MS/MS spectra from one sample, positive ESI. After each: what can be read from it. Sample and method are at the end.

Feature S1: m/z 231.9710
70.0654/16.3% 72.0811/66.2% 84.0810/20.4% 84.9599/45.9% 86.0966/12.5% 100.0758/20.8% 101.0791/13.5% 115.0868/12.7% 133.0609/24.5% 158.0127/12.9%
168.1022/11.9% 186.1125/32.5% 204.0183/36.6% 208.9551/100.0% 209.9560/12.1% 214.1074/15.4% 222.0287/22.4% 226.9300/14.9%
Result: No annotation. Retention 16 s.

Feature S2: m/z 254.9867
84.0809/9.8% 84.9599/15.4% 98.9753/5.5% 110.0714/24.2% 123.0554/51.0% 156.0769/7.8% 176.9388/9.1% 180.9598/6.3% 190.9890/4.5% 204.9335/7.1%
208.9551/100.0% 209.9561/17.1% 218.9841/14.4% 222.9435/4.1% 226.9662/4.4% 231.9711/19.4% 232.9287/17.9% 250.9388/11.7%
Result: Likely inorganic or metal-containing ion. Estimated probability 0.80. Retention 16 s.

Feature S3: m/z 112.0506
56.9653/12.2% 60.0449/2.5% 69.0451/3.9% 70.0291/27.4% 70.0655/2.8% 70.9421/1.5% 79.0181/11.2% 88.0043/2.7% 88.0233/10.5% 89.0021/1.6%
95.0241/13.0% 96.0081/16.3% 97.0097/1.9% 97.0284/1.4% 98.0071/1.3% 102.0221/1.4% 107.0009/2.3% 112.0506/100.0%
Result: C4H6N3O+; most likely C4H5N3O as [M+H]+. No structure assigned. Retention 19 s.

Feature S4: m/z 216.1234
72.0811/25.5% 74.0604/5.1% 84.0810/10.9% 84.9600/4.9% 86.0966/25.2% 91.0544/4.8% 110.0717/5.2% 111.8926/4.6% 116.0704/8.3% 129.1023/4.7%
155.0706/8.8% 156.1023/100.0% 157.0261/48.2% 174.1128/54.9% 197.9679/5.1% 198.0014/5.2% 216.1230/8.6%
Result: C10H18NO4+; most likely C10H17NO4 as [M+H]+. No structure assigned. Estimated probability 0.82. Retention 57 s.
Assigned peaks: 72.0811 C4H10N+ (C6H8O4 lost); 74.0604 C3H8NO+ (C7H10O3 lost); 84.0810 C5H10N+ (C5H8O4 lost); 86.0966 C5H12N+ (C5H6O4 lost); 91.0544 C7H7+ (C3H11NO4 lost); 116.0704 C5H10NO2+ (C5H8O2 lost); 155.0706 C8H11O3+ (C2H7NO lost); 156.1023 C8H14NO2+ (C2H4O2 lost); 174.1128 C8H16NO3+ (C2H2O lost); 216.1230 C10H18NO4+ precursor

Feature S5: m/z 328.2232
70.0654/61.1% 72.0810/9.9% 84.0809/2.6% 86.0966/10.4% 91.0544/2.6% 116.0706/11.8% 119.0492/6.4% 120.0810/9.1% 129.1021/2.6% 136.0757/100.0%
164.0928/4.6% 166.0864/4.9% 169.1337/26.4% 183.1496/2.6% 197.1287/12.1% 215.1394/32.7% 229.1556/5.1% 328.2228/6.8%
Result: [M+H]+ of C16H29N3O4; a weak lead is Ile-Pro-Val, CCC(C)C(N)C(=O)N1CCCC1C(=O)NC(C(=O)O)C(C)C or something close to it. Estimated probability 0.52. Retention 138 s.
Assigned peaks: 70.0654 C4H8N+; 72.0810 C4H10N+; 86.0966 C5H12N+; 116.0706 C5H10NO2+; 119.0492 C8H7O+; 120.0810 C8H10N+; 136.0757 C8H10NO+ (C8H20N2O3 lost); 164.0928 C6H14NO4+ (C10H16N2 lost); 166.0864 C9H12NO2+ (C7H18N2O2 lost); 169.1337 C9H17N2O+ (C7H13NO3 lost); 197.1287 C10H17N2O2+ (C6H13NO2 lost); 215.1394 C10H19N2O3+ (C6H11NO lost); 229.1556 C11H21N2O3+ (C5H9NO lost); 328.2228 C16H30N3O4+ precursor

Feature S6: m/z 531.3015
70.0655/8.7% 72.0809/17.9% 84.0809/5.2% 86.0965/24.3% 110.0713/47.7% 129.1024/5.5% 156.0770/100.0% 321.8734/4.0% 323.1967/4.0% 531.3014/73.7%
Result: Ranked ion formulas (unconfirmed): C24H43N4O9+ (95% of fragment height). Small ions: 129.1024 C6H13N2O+, 110.0713 C5H8N3+, 86.0965 C5H12N+, 84.0809 C5H10N+, 72.0809 C4H10N+, 70.0655 C4H8N+. Retention 181 s.

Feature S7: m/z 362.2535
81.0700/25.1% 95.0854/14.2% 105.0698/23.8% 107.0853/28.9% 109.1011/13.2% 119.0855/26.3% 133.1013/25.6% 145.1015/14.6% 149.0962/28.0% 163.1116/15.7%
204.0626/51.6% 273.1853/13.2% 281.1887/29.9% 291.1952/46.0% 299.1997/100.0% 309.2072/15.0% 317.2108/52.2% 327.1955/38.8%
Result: C18H36NO6+; most likely C18H32O6 as [M+NH4]+. No structure assigned. This scan alone may not settle the call. Estimated probability 0.93. Retention 206 s.
Chance of each structure for C18H32O6 [M+NH4]+: delta14-10-PhytoF, CCC(O)C=CC1OC(C(O)CCCCCCCC(=O)O)CC1O 0.11; delta14-9-PhytoF, CCC(O)C=CC(O)C1CC(O)C(CCCCCCCC(=O)O)O1 0.06; FA 18:2+4O, CCC(O)C1CC(O)C(C=CC(O)CCCCCCCC(=O)O)O1 0.05; delta10-13-PhytoF, CCC1OC(C(O)C=CC(O)CCCCCCCC(=O)O)CC1O 0.04; other 0.74
Assigned peaks: 81.0700 C6H9+; 95.0854 C7H11+; 105.0698 C8H9+; 107.0853 C8H11+; 109.1011 C8H13+; 119.0855 C9H11+; 133.1013 C10H13+; 145.1015 C11H13+; 149.0962 C10H13O+; 163.1116 C11H15O+ (C7H21NO5 lost); 273.1853 C18H25O2+ (H11NO4 lost); 291.1952 C18H27O3+ (H9NO3 lost); 309.2072 C18H29O4+ (2 H2O + NH3 lost)

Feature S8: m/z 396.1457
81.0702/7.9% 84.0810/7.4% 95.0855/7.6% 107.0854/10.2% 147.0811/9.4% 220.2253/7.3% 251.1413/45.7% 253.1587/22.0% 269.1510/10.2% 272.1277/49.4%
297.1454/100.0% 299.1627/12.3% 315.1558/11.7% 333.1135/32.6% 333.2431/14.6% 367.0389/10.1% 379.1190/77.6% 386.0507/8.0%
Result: Neutral losses: NH3 to 379.1190. Small ions: 107.0854 C8H11+, 95.0855 C7H11+, 84.0810 C5H10N+, 81.0702 C6H9+. Retention 216 s.

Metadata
Organism or sample type: Rattus norvegicus
Acquired on: maXis
Preparation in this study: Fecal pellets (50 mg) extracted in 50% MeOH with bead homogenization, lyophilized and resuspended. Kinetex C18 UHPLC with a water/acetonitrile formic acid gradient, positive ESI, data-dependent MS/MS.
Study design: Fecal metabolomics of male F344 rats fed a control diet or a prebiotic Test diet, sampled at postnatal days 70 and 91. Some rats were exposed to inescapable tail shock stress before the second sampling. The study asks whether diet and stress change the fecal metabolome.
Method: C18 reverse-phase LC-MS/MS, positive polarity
Material: feces
Title: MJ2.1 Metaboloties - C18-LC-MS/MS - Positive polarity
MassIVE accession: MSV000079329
